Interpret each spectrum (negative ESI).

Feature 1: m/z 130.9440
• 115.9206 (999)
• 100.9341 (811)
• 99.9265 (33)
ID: Reads as inorganic or metal-containing ion.

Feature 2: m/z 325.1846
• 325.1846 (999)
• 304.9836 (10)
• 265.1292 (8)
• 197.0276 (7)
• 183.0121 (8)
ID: Likely formula C18H30O3S ([M-H]-, ion C18H29O3S-).

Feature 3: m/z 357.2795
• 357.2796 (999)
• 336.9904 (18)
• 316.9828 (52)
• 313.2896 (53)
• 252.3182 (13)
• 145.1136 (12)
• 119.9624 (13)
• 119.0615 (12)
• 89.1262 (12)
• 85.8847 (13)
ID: Best ion formula, uncertain: C24H37O2-.

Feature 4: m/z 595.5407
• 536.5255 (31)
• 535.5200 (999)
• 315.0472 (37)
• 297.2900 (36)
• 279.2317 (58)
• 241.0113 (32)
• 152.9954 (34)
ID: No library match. Candidate ion formulas, none certain: C36H71N2O4-, score 0.55. If C36H71N2O4-: main product ions: 535.5200 C34H67N2O2-, 279.2317 C18H31O2-. Losses from the precursor: C2H4O2 to 535.5200.

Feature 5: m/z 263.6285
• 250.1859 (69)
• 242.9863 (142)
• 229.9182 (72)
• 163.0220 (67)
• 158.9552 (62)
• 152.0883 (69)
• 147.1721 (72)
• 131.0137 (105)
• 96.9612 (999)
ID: Reads as inorganic or metal-containing ion.

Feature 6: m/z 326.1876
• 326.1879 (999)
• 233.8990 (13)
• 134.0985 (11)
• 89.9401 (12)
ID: Best ion formula, uncertain: C18H29O3S-. What was isolated is the M+1 isotope of that ion.

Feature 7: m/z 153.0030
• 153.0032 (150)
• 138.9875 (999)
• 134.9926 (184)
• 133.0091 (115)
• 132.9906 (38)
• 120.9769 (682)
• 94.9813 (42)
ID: Reads as inorganic or metal-containing ion.

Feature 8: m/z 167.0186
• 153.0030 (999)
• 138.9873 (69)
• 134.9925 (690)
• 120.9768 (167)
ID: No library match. Formula: undetermined. Losses from the precursor: CH4O to 134.9925, C2H6O to 120.9768.

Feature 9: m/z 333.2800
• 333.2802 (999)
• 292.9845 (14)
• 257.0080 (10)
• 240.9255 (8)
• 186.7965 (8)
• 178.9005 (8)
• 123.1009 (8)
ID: Best ion formula, uncertain: C22H37O2-.

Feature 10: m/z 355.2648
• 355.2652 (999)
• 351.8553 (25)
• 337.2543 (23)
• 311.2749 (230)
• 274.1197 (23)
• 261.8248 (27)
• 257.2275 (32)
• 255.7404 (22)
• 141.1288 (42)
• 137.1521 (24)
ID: Probably FA 24:6, C24H36O2, as [M-H]-.
Fragment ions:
m/z 141.1288 C9H17O-
m/z 257.2275 C19H29- (loss of C5H6O2)
m/z 311.2749 C23H35- (loss of CO2)
m/z 337.2543 C24H33O- (loss of H2O)
m/z 355.2652 C24H35O2- precursor

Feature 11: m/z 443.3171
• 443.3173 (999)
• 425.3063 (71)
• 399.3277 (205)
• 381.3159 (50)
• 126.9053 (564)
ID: Best ion formula, uncertain: C28H43O4-.

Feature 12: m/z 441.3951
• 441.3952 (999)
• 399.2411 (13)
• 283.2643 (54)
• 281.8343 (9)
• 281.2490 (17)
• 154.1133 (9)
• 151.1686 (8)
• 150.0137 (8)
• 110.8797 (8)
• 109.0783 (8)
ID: Composition C27H53O4-; not identified further.

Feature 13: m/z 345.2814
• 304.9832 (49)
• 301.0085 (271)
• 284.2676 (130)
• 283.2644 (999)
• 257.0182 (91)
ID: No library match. Candidate ion formulas, none certain: C20H41O2S-, score 0.09.

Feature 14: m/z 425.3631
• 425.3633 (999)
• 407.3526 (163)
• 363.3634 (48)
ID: Tentatively the lipid FA 26:1;O2 (C26H50O4, [M-H]-).
Fragment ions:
m/z 363.3634 C25H47O- (loss of CH2O3)
m/z 407.3526 C26H47O3- (loss of H2O)
m/z 425.3633 C26H49O4- precursor

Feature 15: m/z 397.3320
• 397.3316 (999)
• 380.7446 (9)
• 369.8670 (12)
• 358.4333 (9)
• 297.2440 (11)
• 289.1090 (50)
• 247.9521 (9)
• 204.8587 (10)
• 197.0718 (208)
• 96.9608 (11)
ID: Likely formula C24H46O4 ([M-H]-, ion C24H45O4-).
